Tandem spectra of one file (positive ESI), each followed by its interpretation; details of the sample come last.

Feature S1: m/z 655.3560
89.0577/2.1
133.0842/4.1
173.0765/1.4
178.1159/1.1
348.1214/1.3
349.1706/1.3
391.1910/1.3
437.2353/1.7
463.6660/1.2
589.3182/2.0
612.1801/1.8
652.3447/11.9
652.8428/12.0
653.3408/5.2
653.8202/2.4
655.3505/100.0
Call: Ion formula probably C28H56NaO15+. This scan alone may not settle the call. tR 238 s.

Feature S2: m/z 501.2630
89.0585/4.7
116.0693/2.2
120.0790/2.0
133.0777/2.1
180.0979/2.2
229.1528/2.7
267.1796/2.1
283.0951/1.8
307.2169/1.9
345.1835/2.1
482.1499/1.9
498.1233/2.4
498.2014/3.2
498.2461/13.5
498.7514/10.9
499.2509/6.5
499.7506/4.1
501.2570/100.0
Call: Small ions: 116.0693 C5H10NO2+, 89.0585 C4H9O2+. Commonly read as 89.0585 (polyethylene glycol unit), though other structures fit. tR 225 s.

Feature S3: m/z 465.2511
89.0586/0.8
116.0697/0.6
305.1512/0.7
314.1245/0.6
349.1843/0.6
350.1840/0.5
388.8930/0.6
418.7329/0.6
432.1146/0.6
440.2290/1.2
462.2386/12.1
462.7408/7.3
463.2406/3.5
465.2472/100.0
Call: Small ions: 116.0697 C5H10NO2+, 89.0586 C4H9O2+. tR 228 s.

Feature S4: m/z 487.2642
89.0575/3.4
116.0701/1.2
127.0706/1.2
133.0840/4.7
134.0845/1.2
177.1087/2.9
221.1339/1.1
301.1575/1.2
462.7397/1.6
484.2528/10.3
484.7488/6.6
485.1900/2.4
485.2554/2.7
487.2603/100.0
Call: Small ions: 116.0701 C5H10NO2+, 89.0575 C4H9O2+. Commonly read as 89.0575 (polyethylene glycol unit), though other structures fit. tR 233 s.

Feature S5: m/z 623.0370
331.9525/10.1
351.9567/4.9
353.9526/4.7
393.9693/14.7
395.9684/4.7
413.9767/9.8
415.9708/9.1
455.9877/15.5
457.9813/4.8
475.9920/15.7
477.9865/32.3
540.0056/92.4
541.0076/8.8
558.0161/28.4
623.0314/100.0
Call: Likely inorganic or metal-containing ion. This scan alone may not settle the call. Estimated probability 0.71. tR 70 s.

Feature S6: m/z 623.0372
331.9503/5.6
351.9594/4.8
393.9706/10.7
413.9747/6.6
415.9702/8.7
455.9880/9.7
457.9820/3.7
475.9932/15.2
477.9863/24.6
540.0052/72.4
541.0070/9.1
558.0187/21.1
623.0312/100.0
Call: Likely inorganic or metal-containing ion. This scan alone may not settle the call. Estimated probability 0.75. tR 34 s.

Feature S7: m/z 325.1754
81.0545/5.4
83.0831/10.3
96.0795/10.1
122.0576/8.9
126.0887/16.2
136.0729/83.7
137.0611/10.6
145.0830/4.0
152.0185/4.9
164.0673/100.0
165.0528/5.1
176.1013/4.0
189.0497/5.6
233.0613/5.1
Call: Small ions: 83.0831 C6H11+. Formula candidates: C16H25N2O5+ (score 0.31, explains 89%). tR 213 s.

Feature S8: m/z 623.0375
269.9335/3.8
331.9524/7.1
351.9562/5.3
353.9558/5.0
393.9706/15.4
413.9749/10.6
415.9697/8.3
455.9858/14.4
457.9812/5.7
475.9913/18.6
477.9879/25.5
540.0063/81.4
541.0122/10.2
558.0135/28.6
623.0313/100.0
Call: Likely inorganic or metal-containing ion. This scan alone may not settle the call. Estimated probability 0.68. tR 194 s.

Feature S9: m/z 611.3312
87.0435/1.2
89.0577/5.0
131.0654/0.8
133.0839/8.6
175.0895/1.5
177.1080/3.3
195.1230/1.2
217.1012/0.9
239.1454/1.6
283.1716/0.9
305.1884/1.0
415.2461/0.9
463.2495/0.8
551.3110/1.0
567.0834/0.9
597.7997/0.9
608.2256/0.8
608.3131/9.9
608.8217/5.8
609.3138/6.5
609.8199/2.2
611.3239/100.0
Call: Small ions: 89.0577 C4H9O2+, 87.0435 C4H7O2+. Commonly read as 89.0577 (polyethylene glycol unit), though other structures fit. tR 236 s.

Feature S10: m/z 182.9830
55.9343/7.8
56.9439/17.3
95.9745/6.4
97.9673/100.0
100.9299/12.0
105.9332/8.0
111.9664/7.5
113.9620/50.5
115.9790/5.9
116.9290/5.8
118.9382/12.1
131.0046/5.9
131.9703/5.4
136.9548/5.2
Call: Likely inorganic or metal-containing ion. Estimated probability 0.80. tR 91 s.

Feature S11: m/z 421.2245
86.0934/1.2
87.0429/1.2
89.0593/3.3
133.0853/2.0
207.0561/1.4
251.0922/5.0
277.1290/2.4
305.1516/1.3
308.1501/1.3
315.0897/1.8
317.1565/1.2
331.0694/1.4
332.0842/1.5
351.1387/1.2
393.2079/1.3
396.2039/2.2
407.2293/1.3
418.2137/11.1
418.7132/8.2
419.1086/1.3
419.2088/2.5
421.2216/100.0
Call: Small ions: 89.0593 C4H9O2+, 87.0429 C4H7O2+. Commonly read as 89.0593 (polyethylene glycol unit), though other structures fit. tR 224 s.

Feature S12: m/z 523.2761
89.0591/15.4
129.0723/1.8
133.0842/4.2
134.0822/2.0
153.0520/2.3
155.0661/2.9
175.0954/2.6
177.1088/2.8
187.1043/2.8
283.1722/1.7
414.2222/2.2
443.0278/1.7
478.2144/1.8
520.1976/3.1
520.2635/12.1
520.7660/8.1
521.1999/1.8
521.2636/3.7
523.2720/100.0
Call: Mass differences fit C2H7N to 478.2144. Small ions: 89.0591 C4H9O2+. Commonly read as 89.0591 (polyethylene glycol unit), though other structures fit. tR 230 s.

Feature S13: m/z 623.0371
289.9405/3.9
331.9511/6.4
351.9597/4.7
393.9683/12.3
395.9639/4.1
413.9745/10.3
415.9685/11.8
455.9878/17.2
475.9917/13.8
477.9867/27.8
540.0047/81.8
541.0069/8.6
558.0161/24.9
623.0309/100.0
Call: Likely inorganic or metal-containing ion. This scan alone may not settle the call. Estimated probability 0.72. tR 37 s.

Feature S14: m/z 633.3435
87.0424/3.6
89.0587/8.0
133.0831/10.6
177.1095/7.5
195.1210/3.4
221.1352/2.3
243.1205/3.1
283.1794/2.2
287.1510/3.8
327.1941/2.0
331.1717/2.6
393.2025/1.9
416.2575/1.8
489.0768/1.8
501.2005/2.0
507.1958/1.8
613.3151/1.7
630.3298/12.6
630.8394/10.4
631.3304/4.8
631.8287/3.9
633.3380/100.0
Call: Small ions: 89.0587 C4H9O2+, 87.0424 C4H7O2+. Commonly read as 89.0587 (polyethylene glycol unit), though other structures fit. tR 237 s.

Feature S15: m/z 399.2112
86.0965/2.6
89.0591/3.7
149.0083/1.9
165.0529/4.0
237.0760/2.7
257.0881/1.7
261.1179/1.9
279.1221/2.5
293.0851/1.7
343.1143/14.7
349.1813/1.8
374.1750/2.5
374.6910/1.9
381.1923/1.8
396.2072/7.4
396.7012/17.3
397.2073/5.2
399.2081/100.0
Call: Mass differences fit H2O to 381.1923. Small ions: 89.0591 C4H9O2+, 86.0965 C5H12N+. Commonly read as 89.0591 (polyethylene glycol unit), 86.0965 (leucine or isoleucine immonium), though other structures fit. tR 220 s.

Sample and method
Organism or sample type: Homo sapiens
Acquired on: maXis
Run details: material: feces; clinical group: Crohn's disease
Dataset: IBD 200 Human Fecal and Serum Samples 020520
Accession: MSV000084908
